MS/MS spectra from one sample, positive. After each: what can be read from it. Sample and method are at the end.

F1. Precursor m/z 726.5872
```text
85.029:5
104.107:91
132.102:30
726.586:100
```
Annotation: Best ion formula, uncertain: C42H80NO8+. RT 23.2 min.
Annotated peaks: 726.586 precursor | 132.102 C6H14NO2+ | 104.107 C5H14NO+ | 85.029 C4H5O2+

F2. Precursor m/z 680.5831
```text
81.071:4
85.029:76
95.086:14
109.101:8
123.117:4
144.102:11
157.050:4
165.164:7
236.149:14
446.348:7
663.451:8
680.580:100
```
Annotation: Candidate ion formulas, none certain: C41H78NO6+, score 0.46. Small ions: 165.164 C12H21+, 144.102 C7H14NO2+, 123.117 C9H15+, 109.101 C8H13+, 95.086 C7H11+, 85.029 C4H5O2+. RT 22.7 min.

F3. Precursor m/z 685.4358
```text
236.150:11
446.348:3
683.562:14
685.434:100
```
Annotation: The ion is C42H63NaO4P+. Another ion of the same compound would help confirm this. RT 22.6 min.

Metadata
Sample origin: Orbicella faveolata
Instrument: impact II
Preparation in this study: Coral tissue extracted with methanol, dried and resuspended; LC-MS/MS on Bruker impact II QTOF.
Run details: health: SCTLD present; material: coral tissue extract; treatment: amoxicillin; setting: Sand; time: Summer
Study: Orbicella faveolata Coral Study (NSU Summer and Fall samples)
